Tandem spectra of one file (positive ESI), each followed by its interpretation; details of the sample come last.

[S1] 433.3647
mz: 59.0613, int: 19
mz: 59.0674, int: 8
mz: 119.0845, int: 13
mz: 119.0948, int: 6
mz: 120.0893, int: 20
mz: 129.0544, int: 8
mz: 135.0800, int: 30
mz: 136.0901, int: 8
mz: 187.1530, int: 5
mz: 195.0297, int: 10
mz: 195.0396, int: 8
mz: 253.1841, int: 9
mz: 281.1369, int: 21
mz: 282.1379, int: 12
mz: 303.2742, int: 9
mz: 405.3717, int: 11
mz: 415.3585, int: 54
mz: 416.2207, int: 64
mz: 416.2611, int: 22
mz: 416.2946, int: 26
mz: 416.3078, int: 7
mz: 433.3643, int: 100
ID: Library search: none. No formula scored well. Mass differences fit CO to 405.3717. Small ions: 59.0613 C2H7N2+. Eluted at 1.6 min.

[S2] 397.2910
mz: 91.0552, int: 6 (C7H7+)
mz: 95.0507, int: 6
mz: 101.0249, int: 12
mz: 105.0705, int: 6 (C8H9+)
mz: 107.0864, int: 34 (C8H11+)
mz: 111.0453, int: 6 (C6H7O2+)
mz: 119.0860, int: 77 (C9H11+)
mz: 129.0554, int: 11 (C6H9O3+)
mz: 133.0649, int: 41 (C9H9O+)
mz: 133.1022, int: 7 (C10H13+)
mz: 135.0805, int: 94 (C9H11O+)
mz: 145.1017, int: 10 (C11H13+)
mz: 149.0951, int: 13 (C8H14NaO+)
mz: 157.1012, int: 11 (C12H13+)
mz: 161.0960, int: 9 (C11H13O+)
mz: 171.1168, int: 13 (C13H15+)
mz: 173.0981, int: 7
mz: 199.1118, int: 22
mz: 207.1014, int: 71
mz: 217.1247, int: 6
mz: 263.1266, int: 83
mz: 397.2917, int: 100 (C21H42NaO5+ (precursor))
ID: Tentatively the lipid MG 18:0;O (C21H42O5, [M+Na]+). Another ion of the same compound would help confirm this. Confidence 0.59. Eluted at 1.3 min.

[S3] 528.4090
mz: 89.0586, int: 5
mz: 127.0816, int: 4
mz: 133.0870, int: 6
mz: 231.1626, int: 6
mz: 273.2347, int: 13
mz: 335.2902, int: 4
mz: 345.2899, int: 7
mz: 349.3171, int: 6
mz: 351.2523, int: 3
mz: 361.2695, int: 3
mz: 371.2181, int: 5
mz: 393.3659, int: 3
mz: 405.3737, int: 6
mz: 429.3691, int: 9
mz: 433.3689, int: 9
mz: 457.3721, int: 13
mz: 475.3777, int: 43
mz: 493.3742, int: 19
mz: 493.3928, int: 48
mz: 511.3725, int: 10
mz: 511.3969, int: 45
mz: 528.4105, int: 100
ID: Ion formula probably C26H58NO9+. A better scan would help confirm this. Eluted at 1.2 min.

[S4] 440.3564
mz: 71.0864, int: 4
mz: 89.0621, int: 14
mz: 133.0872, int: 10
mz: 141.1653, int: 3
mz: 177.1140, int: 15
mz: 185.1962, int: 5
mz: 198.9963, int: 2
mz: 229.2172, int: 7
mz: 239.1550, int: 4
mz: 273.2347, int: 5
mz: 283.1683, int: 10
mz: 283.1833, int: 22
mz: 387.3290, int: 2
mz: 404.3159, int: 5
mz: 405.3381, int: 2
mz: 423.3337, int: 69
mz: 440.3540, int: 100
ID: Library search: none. No formula scored well. Mass differences fit NH3 to 423.3337. Small ions: 133.0872 C6H13O3+, 71.0864 C5H11+. Eluted at 1.2 min.

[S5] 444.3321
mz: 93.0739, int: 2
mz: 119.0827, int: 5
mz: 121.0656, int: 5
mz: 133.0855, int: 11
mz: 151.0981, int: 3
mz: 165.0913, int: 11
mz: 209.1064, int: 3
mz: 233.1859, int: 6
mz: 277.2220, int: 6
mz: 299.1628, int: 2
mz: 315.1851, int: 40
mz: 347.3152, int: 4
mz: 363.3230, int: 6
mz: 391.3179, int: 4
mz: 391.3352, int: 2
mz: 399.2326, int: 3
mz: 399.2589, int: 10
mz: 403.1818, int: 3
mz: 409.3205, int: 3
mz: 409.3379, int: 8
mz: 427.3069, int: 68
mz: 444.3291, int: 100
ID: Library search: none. No formula scored well. Mass differences fit NH3 to 427.3069. Small ions: 121.0656 C8H9O+. Eluted at 1.3 min.

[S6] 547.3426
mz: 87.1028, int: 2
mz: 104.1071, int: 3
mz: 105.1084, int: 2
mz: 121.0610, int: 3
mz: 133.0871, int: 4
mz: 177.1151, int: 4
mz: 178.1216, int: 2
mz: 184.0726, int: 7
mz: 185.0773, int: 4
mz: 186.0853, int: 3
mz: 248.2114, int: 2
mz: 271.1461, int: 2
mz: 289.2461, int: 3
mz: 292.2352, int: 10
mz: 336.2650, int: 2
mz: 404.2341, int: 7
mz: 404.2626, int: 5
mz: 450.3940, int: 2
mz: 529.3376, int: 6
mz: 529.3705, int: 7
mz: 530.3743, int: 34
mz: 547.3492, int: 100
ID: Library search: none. No formula scored well. Small ions: 133.0871 C6H13O3+, 104.1071 C5H14NO+. Eluted at 1.4 min.

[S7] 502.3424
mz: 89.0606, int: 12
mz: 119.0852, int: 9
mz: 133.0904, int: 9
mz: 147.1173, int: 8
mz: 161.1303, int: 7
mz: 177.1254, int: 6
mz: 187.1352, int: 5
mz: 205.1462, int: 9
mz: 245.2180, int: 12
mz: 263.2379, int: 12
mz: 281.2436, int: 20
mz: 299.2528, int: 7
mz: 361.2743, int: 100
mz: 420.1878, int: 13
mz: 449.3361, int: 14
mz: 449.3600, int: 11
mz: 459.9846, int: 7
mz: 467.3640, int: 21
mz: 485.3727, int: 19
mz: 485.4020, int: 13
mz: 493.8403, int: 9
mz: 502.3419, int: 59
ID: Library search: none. No formula scored well. Small ions: 147.1173 C11H15+, 119.0852 C9H11+, 89.0606 C4H9O2+. Eluted at 1.2 min.

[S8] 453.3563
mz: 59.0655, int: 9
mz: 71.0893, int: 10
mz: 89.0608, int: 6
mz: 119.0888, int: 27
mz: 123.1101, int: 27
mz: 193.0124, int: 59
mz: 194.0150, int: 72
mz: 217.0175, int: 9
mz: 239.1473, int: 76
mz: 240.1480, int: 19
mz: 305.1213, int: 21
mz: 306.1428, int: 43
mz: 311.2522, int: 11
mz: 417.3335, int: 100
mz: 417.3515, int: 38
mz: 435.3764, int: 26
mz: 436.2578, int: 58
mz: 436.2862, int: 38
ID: Ion formula probably C27H49O5+. Eluted at 1.2 min.

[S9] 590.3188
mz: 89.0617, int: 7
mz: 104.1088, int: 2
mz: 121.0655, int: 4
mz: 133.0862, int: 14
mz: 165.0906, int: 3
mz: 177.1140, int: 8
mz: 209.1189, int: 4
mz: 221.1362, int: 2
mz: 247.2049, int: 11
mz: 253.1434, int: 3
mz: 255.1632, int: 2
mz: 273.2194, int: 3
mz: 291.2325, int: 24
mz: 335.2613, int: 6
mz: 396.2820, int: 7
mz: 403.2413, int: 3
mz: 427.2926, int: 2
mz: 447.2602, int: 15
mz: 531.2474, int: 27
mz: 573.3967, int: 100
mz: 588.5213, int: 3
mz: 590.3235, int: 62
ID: Ion formula probably C30H50NNaO7P+. A better scan would help confirm this. Eluted at 1.3 min.

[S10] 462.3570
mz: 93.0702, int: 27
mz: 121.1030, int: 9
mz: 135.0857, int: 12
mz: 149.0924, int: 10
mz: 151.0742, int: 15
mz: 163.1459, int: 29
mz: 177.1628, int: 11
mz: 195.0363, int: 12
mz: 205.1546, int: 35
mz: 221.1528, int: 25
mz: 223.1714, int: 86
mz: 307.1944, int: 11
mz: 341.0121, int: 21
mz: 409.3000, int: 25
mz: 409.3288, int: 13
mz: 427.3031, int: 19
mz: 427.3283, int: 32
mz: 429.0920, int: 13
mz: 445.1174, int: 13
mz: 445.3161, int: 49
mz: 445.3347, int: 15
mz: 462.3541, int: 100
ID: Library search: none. No formula scored well. Mass differences fit NH3 to 445.3347. Small ions: 93.0702 C7H9+. Eluted at 1.2 min.

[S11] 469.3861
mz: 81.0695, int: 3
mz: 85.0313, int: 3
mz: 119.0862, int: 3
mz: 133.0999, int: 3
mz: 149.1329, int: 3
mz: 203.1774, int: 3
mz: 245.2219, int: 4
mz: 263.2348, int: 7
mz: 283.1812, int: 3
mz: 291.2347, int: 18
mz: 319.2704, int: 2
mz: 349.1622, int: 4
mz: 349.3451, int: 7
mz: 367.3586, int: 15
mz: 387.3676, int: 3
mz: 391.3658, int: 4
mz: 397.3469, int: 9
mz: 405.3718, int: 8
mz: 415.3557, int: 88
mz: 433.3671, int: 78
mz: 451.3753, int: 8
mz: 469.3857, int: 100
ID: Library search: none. No formula scored well. Mass differences fit 2 H2O to 433.3671, 3 H2O to 415.3557. Eluted at 1.6 min.

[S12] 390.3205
mz: 69.0716, int: 1
mz: 83.0871, int: 1
mz: 95.0872, int: 1
mz: 97.1029, int: 2
mz: 109.1013, int: 1
mz: 113.0966, int: 2
mz: 147.1166, int: 1
mz: 175.1483, int: 1
mz: 195.0372, int: 1
mz: 196.0416, int: 2
mz: 235.2432, int: 2
mz: 245.2257, int: 3
mz: 253.2538, int: 3
mz: 263.2361, int: 3
mz: 281.2477, int: 16 (C18H33O2+ (C3H11NO3 lost))
mz: 299.2570, int: 4 (C18H35O3+ (C3H9NO2 lost))
mz: 354.1471, int: 1
mz: 355.2852, int: 100 (C21H39O4+ (H2O + NH3 lost))
mz: 373.2947, int: 17 (C21H41O5+ (NH3 lost))
mz: 390.3199, int: 5 (C21H44NO5+ (precursor))
ID: Ion C21H44NO5+, likely [M+NH4]+ of C21H40O5; structure open. Confidence 0.99. Eluted at 1.3 min.

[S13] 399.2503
mz: 59.0629, int: 2
mz: 85.0325, int: 2
mz: 101.0952, int: 4
mz: 107.0868, int: 2 (C8H11+)
mz: 119.0860, int: 8 (C9H11+)
mz: 120.0879, int: 2
mz: 133.0648, int: 2 (C9H9O+)
mz: 134.0700, int: 1
mz: 135.0822, int: 3
mz: 136.0838, int: 3
mz: 137.0844, int: 1
mz: 143.0108, int: 2 (C2H8O5P+)
mz: 199.0733, int: 16 (C6H16O5P+)
mz: 207.1036, int: 2
mz: 208.1120, int: 2
mz: 209.1115, int: 3
mz: 256.9649, int: 1
mz: 264.1338, int: 4
mz: 265.1379, int: 4
mz: 299.1622, int: 28 (C12H28O6P+ (piece *OP(=O)(OCCOCCCC)OCCOCCCC))
mz: 338.9722, int: 4
mz: 399.2507, int: 100 (C18H40O7P+ (precursor))
ID: Likely Tri(butoxyethyl)phosphate, CCCCOCCOP(=O)(OCCOCCCC)OCCOCCCC (C18H39O7P, [M+H]+). Class: Organic phosphoric acids and derivatives. Confidence 0.81. Eluted at 1.2 min.
Possible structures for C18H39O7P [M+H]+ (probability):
  81% Tri(butoxyethyl)phosphate, CCCCOCCOP(=O)(OCCOCCCC)OCCOCCCC
  19% other

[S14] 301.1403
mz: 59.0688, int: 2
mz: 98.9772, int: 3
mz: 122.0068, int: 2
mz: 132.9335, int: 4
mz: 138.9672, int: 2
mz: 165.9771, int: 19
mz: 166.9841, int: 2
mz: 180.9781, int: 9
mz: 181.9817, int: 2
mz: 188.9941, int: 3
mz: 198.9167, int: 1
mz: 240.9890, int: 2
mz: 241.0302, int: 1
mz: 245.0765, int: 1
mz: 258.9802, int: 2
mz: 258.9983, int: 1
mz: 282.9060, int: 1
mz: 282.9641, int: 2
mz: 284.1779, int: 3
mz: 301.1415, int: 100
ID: Ion formula probably C16H22NaO4+. Eluted at 1.2 min.

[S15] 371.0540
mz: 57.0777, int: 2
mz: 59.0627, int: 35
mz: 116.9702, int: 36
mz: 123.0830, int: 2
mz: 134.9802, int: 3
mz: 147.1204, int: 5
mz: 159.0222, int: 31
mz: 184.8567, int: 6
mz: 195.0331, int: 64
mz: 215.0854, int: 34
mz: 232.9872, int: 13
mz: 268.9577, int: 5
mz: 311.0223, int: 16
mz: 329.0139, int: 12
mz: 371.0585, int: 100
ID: Likely metal adduct ion. A better scan would help confirm this. Confidence 0.75. Eluted at 1.3 min.

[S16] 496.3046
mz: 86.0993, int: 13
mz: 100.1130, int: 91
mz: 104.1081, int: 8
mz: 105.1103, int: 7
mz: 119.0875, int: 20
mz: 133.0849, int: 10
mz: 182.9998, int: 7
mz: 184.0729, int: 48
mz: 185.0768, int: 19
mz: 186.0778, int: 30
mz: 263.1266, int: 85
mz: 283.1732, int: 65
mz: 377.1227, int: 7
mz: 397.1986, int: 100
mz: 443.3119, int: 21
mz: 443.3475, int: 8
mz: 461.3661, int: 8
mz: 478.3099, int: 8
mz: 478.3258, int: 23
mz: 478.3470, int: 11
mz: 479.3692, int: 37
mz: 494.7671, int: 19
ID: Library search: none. No formula scored well. Small ions: 104.1081 C5H14NO+, 100.1130 C6H14N+. Eluted at 1.2 min.

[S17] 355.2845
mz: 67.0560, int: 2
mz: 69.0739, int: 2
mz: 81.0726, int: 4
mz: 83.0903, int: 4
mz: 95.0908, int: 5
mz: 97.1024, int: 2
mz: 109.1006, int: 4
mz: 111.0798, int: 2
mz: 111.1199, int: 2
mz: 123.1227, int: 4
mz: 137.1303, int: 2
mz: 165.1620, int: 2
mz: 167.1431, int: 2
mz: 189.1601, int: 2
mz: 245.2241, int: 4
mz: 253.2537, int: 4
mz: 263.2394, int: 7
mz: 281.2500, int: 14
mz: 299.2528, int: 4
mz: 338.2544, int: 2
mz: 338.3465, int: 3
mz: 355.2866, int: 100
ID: Tentatively the lipid MG 18:2 (C21H38O4, [M+H]+). Eluted at 1.2 min.

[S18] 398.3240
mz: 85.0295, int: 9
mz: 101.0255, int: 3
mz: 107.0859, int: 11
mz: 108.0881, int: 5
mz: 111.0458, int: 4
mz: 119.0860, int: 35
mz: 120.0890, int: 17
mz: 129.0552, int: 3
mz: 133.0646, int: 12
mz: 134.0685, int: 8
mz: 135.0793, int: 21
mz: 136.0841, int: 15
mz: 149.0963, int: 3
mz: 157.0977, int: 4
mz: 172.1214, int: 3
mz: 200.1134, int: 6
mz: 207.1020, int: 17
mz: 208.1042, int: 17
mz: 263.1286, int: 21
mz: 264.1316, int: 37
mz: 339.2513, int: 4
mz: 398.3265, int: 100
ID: Ion formula probably C23H44NO4+. Eluted at 1.2 min.

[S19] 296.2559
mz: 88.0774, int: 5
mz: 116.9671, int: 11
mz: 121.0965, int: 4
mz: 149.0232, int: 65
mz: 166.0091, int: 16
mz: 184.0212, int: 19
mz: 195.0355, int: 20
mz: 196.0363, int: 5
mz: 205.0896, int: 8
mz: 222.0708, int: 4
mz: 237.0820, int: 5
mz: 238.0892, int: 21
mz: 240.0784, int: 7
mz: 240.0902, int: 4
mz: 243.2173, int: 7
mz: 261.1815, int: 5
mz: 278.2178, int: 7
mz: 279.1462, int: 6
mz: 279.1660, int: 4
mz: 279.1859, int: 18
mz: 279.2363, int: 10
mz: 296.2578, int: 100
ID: Ion formula probably C18H34NO2+. A better scan would help confirm this. Much of the strong signal is not assigned to this ion. Eluted at 1.5 min.

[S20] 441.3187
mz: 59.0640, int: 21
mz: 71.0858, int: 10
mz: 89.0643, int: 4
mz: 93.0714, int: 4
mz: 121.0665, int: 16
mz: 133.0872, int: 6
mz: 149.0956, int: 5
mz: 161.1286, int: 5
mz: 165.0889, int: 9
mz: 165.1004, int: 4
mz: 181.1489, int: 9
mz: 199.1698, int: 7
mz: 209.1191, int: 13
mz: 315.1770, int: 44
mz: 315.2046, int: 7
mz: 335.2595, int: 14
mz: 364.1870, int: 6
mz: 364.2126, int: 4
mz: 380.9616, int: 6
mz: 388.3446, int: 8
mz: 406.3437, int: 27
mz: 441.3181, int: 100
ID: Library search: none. No formula scored well. Small ions: 133.0872 C6H13O3+, 71.0858 C5H11+. Eluted at 1.6 min.

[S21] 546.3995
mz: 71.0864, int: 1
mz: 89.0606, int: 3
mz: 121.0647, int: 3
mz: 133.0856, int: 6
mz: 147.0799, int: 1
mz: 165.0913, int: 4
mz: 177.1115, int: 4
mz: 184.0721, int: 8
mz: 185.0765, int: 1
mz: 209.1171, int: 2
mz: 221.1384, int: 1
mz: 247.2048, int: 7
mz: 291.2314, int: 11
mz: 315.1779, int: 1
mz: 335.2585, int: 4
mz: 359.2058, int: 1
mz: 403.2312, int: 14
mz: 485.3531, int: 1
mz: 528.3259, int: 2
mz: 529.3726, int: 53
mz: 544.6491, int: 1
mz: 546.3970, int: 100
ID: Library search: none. No formula scored well. Small ions: 89.0606 C4H9O2+. Eluted at 1.5 min.

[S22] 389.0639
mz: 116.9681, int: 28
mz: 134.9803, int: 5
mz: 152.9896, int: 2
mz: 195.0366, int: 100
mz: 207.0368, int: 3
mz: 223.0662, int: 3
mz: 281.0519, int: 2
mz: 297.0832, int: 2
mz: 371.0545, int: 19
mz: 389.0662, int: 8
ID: Possibly a dimer of the ion at 195.0366. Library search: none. No formula scored well. Mass differences fit H2O to 371.0545. Eluted at 1.4 min.

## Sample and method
Organism: Homo sapiens
Study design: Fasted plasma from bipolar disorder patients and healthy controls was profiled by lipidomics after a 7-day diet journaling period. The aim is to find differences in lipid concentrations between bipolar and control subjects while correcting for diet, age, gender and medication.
Sample metadata: clinical group: healthy control; material: fasted plasma; method: positive mode QTOF
Dataset: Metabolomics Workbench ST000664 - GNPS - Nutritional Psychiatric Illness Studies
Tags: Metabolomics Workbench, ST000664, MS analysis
